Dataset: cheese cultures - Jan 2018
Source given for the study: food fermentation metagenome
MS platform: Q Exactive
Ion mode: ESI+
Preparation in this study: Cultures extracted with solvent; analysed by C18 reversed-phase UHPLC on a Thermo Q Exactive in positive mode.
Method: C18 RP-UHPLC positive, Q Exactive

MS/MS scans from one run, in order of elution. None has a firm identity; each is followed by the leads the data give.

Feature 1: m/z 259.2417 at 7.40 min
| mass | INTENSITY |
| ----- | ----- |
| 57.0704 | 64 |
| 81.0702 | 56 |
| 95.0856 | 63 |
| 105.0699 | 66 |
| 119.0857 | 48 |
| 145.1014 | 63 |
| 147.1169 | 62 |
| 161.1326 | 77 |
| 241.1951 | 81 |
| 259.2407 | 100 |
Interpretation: The ion is C19H31+. This scan alone may not settle the call. (p = 0.98).
Peak formulas, by exact mass: m/z 259.2407 C19H31+ (precursor); m/z 161.1326 C12H17+ (loss of C7H14); m/z 147.1169 C11H15+; m/z 145.1014 C11H13+; m/z 119.0857 C9H11+; m/z 105.0699 C8H9+; m/z 95.0856 C7H11+; m/z 81.0702 C6H9+; m/z 57.0704 C4H9+

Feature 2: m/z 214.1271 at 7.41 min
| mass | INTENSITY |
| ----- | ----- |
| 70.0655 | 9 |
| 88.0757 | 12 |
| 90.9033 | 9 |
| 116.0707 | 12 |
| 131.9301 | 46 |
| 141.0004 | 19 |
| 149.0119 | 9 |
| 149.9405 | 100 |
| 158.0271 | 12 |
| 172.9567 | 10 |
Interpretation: Low-mass fragments fit 88.0757 C4H10NO+, 70.0655 C4H8N+.

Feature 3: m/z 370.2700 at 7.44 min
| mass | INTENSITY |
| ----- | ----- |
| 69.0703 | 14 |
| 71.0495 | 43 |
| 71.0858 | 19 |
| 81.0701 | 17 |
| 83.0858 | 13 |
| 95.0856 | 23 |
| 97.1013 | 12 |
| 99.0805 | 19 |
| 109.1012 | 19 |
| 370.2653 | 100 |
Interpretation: Low-mass fragments fit 109.1012 C8H13+, 99.0805 C6H11O+, 97.1013 C7H13+, 95.0856 C7H11+, 83.0858 C6H11+, 81.0701 C6H9+, 71.0858 C5H11+, 71.0495 C4H7O+, 69.0703 C5H9+.

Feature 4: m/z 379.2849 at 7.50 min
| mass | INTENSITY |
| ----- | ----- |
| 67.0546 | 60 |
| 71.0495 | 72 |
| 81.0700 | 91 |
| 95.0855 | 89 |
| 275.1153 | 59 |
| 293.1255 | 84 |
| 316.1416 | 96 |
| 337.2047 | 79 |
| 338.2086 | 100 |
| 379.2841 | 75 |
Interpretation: Ion formula probably C23H39O4+. This scan alone may not settle the call. Much of the strong signal is not assigned to this ion.

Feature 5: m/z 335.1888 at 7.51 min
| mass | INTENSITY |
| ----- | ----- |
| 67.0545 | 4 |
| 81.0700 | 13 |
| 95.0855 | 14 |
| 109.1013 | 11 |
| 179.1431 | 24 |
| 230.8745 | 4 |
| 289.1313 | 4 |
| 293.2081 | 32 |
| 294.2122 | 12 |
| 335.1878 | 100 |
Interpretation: Low-mass fragments fit 109.1013 C8H13+, 95.0855 C7H11+, 81.0700 C6H9+, 67.0545 C5H7+.

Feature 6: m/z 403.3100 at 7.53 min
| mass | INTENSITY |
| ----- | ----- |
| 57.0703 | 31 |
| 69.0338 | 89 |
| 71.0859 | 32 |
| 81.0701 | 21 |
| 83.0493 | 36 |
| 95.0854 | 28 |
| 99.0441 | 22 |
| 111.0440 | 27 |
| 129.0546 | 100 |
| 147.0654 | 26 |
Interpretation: Low-mass fragments fit 147.0654 C6H11O4+, 129.0546 C6H9O3+, 111.0440 C6H7O2+, 99.0441 C5H7O2+, 95.0854 C7H11+, 83.0493 C5H7O+, 81.0701 C6H9+, 71.0859 C5H11+, 69.0338 C4H5O+, 57.0703 C4H9+.

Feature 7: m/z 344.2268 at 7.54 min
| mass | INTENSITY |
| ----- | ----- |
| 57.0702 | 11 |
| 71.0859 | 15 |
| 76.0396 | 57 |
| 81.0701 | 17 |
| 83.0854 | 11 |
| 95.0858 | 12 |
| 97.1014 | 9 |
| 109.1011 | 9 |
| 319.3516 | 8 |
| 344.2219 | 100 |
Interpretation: Low-mass fragments fit 109.1011 C8H13+, 97.1014 C7H13+, 95.0858 C7H11+, 83.0854 C6H11+, 81.0701 C6H9+, 76.0396 C2H6NO2+, 71.0859 C5H11+, 57.0702 C4H9+.

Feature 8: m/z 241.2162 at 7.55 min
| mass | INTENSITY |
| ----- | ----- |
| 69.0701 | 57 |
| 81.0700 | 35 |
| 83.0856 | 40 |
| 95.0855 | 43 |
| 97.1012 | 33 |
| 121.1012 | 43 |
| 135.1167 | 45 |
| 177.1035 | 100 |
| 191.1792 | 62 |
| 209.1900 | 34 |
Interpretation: C15H29O2+; most likely C15H28O2 as [M+H]+. No structure assigned. Class: Fatty Acyls. (p = 0.75).
Peak formulas, by exact mass: m/z 209.1900 C14H25O+ (loss of CH4O); m/z 191.1792 C14H23+ (loss of CH6O2); m/z 121.1012 C9H13+; m/z 97.1012 C7H13+; m/z 95.0855 C7H11+; m/z 83.0856 C6H11+; m/z 81.0700 C6H9+; m/z 69.0701 C5H9+

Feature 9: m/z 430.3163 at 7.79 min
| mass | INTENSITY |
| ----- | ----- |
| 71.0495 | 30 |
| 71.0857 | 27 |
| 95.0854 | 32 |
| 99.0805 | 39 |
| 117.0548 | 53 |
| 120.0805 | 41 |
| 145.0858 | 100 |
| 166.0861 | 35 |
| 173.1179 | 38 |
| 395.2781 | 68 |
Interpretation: Ion formula probably C23H44NO6+. (p = 0.55).
Peak formulas, by exact mass: m/z 395.2781 C23H39O5+ (loss of H2O + NH3); m/z 173.1179 C9H17O3+; m/z 166.0861 C9H12NO2+; m/z 145.0858 C7H13O3+; m/z 120.0805 C8H10N+; m/z 117.0548 C5H9O3+; m/z 99.0805 C6H11O+; m/z 95.0854 C7H11+; m/z 71.0857 C5H11+; m/z 71.0495 C4H7O+

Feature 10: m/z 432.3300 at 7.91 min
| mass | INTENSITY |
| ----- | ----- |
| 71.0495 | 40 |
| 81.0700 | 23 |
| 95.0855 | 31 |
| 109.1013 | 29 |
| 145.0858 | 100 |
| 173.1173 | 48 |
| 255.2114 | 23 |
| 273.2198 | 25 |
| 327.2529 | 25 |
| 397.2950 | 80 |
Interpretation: Ion formula probably C23H46NO6+.
Peak formulas, by exact mass: m/z 397.2950 C23H41O5+ (loss of H2O + NH3); m/z 327.2529 C19H35O4+; m/z 173.1173 C9H17O3+; m/z 145.0858 C7H13O3+; m/z 109.1013 C8H13+; m/z 95.0855 C7H11+; m/z 81.0700 C6H9+; m/z 71.0495 C4H7O+

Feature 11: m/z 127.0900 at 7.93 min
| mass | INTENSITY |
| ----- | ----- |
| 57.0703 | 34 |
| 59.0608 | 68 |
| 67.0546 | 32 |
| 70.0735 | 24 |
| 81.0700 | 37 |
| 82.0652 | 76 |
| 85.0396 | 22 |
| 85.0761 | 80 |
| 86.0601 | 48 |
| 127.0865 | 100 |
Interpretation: Not annotated.

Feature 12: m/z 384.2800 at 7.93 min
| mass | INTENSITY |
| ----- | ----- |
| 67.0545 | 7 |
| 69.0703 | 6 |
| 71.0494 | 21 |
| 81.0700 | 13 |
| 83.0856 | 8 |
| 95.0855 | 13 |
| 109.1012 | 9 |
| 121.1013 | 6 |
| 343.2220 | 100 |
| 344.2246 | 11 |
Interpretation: Low-mass fragments fit 121.1013 C9H13+, 109.1012 C8H13+, 95.0855 C7H11+, 83.0856 C6H11+, 81.0700 C6H9+, 71.0494 C4H7O+, 69.0703 C5H9+, 67.0545 C5H7+.

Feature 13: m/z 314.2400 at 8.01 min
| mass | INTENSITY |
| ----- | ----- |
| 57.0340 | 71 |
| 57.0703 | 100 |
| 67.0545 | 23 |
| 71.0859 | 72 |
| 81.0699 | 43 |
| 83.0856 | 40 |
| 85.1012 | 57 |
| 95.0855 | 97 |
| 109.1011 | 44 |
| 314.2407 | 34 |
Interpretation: Low-mass fragments fit 109.1011 C8H13+, 95.0855 C7H11+, 85.1012 C6H13+, 83.0856 C6H11+, 81.0699 C6H9+, 71.0859 C5H11+, 67.0545 C5H7+, 57.0703 C4H9+, 57.0340 C3H5O+.

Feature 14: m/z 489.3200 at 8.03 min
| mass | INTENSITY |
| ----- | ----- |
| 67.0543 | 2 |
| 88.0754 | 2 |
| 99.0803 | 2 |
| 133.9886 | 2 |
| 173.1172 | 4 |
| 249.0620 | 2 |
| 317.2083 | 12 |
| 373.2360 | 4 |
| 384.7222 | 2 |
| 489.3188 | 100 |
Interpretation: Low-mass fragments fit 173.1172 C9H17O3+, 99.0803 C6H11O+, 88.0754 C4H10NO+, 67.0543 C5H7+.

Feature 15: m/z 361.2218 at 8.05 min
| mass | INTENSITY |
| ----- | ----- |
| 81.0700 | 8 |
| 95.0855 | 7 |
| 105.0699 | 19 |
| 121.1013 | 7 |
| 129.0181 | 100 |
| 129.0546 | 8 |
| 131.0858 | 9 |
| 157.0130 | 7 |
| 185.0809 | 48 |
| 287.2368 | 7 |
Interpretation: [M+H]+ of C18H32O7; a weak lead is Tributyl citrate, CCCCOC(=O)CC(O)(CC(=O)OCCCC)C(=O)OCCCC or something close to it. (p = 0.65).
Peak formulas, by exact mass: m/z 185.0809 C9H13O4+; m/z 157.0130 C6H5O5+; m/z 131.0858 C10H11+; m/z 129.0546 C6H9O3+; m/z 129.0181 C5H5O4+; m/z 121.1013 C9H13+; m/z 105.0699 C8H9+; m/z 95.0855 C7H11+; m/z 81.0700 C6H9+
